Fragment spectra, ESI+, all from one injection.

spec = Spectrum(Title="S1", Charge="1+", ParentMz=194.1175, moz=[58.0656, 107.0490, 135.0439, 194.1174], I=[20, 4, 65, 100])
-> Fragment formulas: 135.0439 C8H7O2+, 107.0490 C7H7O+, 58.0656 C3H8N+. C11H16NO2+; most likely C11H16NO2 as [M]+. No structure assigned. (p = 0.88). RT 98 s.
Possible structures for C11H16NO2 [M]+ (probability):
- 50% (4-carboxyphenyl)methyl-trimethylazanium, C[N+](C)(C)Cc1ccc(C(=O)O)cc1
- 6% (3-carboxyphenyl)methyl-trimethylazanium, C[N+](C)(C)Cc1cccc(C(=O)O)c1
- 44% none of these

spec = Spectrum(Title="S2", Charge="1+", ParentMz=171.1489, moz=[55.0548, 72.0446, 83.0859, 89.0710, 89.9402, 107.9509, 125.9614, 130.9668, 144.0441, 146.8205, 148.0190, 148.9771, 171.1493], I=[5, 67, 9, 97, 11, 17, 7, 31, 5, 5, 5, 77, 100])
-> Peaks explained: 89.0710 C3H9N2O+, 83.0859 C6H11+, 72.0446 C3H6NO+. [M+H]+ of C9H18N2O; best candidate, uncertain: 3-Cyclohexyl-1,1-dimethylurea, CN(C)C(=O)NC1CCCCC1. (p = 0.60). RT 98 s.
Possible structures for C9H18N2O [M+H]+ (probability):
- 60% 3-Cyclohexyl-1,1-dimethylurea, CN(C)C(=O)NC1CCCCC1
- 40% none of these

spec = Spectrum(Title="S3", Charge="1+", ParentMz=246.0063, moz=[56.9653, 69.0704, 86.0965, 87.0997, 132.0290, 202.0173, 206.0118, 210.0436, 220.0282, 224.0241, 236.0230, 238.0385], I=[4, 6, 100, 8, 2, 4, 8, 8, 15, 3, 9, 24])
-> Unassigned. RT 103 s.

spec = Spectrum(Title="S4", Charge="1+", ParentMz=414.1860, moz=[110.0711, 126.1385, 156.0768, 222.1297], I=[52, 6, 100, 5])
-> Ion formula probably C18H28N3O8+. This scan alone may not settle the call. (p = 0.71). RT 103 s.

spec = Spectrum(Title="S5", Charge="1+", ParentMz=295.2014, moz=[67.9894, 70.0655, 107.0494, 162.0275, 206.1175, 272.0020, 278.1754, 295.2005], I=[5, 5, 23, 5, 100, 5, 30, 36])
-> Composition C16H27N2O3+; not identified further. This scan alone may not settle the call. (p = 0.97). RT 104 s.

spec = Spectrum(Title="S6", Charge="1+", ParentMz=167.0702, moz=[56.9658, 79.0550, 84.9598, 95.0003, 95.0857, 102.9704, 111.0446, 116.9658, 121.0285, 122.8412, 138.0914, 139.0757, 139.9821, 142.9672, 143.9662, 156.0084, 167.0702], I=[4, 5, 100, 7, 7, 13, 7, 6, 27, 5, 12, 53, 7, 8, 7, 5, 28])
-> Assigned ions: 139.0757 C8H11O2+, 121.0285 C7H5O2+, 111.0446 C6H7O2+, 95.0857 C7H11+, 79.0550 C6H7+. Ion formula probably C9H11O3+. Much of the strong signal is not assigned to this ion. RT 107 s.

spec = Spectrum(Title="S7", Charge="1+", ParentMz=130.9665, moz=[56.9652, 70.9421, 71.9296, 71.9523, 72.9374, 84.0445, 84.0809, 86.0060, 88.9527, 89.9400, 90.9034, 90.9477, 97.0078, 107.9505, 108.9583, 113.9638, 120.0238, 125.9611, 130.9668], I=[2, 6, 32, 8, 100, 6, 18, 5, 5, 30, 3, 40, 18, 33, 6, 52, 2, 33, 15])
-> Likely inorganic or metal-containing ion. (p = 0.80). RT 109 s.

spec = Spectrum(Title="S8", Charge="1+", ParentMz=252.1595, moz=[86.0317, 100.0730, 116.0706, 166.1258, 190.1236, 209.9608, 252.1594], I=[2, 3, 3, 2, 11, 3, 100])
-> Ion formula probably C14H22NO3+. (p = 0.65). RT 111 s.

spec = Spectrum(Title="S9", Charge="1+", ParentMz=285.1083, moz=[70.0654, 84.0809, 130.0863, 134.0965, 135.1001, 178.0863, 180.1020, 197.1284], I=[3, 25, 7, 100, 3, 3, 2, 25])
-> Formula candidates: C12H17N2O6+ 0.89. The first would be C12H16N2O6 as [M+H]+. Under C12H17N2O6+: assigned ions: 197.1284 C10H17N2O2+, 134.0965 C9H12N+, 130.0863 C6H12NO2+, 84.0809 C5H10N+. RT 113 s.

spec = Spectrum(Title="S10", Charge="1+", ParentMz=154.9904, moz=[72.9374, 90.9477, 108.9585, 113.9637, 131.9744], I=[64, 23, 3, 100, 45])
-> Likely inorganic or metal-containing ion. (p = 0.80). RT 113 s.

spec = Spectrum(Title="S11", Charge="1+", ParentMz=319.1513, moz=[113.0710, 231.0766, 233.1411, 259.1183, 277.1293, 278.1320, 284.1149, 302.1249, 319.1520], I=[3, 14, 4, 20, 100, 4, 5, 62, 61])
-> Fragments: 302.1249 C14H16N5O3+, 277.1293 C13H17N4O3+, 259.1183 C13H15N4O2+. Ion formula probably C14H19N6O3+. (p = 0.77). RT 114 s.

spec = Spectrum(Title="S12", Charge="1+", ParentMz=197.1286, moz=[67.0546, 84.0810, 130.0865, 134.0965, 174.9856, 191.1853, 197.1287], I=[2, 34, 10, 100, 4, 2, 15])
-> Assigned ions: 134.0965 C9H12N+, 84.0810 C5H10N+. [M+H]+ of C10H16N2O2, probably alpha-Amino-1H-pyrrole-1-hexanoic acid, NC(CCCCn1cccc1)C(=O)O. (p = 0.72). RT 115 s.
Possible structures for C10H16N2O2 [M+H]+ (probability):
- 72% alpha-Amino-1H-pyrrole-1-hexanoic acid, NC(CCCCn1cccc1)C(=O)O
- 28% none of these

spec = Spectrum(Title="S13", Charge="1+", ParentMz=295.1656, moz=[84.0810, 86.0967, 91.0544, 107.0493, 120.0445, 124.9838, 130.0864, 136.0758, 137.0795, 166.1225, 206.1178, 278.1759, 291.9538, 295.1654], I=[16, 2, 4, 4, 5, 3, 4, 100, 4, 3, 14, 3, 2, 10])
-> Assigned ions: 206.1178 C12H16NO2+, 136.0758 C8H10NO+, 120.0445 C7H6NO+, 107.0493 C7H7O+, 84.0810 C5H10N+. C15H23N2O4+; most likely C15H22N2O4 as [M+H]+. No structure assigned. Class: Carboxylic acids and derivatives. (p = 0.71). RT 115 s.
Possible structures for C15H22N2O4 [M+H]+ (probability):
- 12% 2-(6-aminohexanoylamino)-3-(4-hydroxyphenyl)propanoic acid, NCCCCCC(=O)NC(Cc1ccc(O)cc1)C(=O)O
- 88% none of these

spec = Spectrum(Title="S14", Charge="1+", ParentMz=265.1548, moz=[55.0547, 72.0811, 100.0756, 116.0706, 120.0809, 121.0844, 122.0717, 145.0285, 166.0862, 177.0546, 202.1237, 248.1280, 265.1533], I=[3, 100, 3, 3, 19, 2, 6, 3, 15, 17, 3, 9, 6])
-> Assigned ions: 248.1280 C14H18NO3+, 177.0546 C10H9O3+, 166.0862 C9H12NO2+, 120.0809 C8H10N+, 72.0811 C4H10N+. [M+H]+ of C14H20N2O3, probably Feruloylputrescine, COc1cc(C=CC(=O)NCCCCN)ccc1O. (p = 0.90). RT 117 s.
Possible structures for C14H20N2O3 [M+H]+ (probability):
- 90% Feruloylputrescine, COc1cc(C=CC(=O)NCCCCN)ccc1O
- 10% none of these

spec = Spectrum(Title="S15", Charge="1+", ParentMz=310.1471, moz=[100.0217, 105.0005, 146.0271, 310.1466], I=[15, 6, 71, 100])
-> Ion formula probably C16H24NO3S+. This scan alone may not settle the call. (p = 0.76). RT 118 s.

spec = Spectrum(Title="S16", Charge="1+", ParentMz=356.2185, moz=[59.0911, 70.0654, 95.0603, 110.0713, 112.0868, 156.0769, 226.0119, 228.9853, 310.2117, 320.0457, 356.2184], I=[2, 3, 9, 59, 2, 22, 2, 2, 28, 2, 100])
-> C17H30N3O5+; most likely C17H29N3O5 as [M+H]+. No structure assigned. Class: Carboxylic acids and derivatives. (p = 0.86). RT 118 s.

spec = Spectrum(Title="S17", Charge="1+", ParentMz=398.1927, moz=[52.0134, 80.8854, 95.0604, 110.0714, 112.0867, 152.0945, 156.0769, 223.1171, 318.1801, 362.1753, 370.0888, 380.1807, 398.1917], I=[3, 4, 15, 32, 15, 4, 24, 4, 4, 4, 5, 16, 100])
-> C18H28N3O7+; most likely C18H27N3O7 as [M+H]+. No structure assigned. This scan alone may not settle the call. (p = 0.87). RT 119 s.

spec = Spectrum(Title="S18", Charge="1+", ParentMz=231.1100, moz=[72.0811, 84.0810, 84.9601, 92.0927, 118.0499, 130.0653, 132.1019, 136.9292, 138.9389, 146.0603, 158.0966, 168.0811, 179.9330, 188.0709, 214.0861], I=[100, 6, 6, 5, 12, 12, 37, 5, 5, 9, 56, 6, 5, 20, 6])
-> Small ions: 132.1019 C6H14NO2+, 118.0499 C4H8NO3+, 84.0810 C5H10N+, 72.0811 C4H10N+. RT 120 s.

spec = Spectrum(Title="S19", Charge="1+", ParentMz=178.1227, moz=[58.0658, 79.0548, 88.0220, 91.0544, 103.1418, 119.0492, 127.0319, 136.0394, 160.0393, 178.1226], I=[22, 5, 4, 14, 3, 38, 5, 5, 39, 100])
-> Main product ions: 119.0492 C8H7O+, 91.0544 C7H7+, 58.0658 C3H8N+. C11H16NO+; most likely C11H15NO as [M+H]+. No structure assigned. (p = 0.95). RT 121 s.

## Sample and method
Source: Mus musculus
Instrument: Q Exactive
Method: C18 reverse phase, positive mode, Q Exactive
Strain: C57BL/6N
Material: stool
Treatment: MV
Latitude and longitude as deposited: 42.06 N, 87.67 W
Extract: methanol-water (1:1)
Sleep: sleep deprivation
Time: pre sleep deprivation
Title: ONR Primary - Stool
Accession: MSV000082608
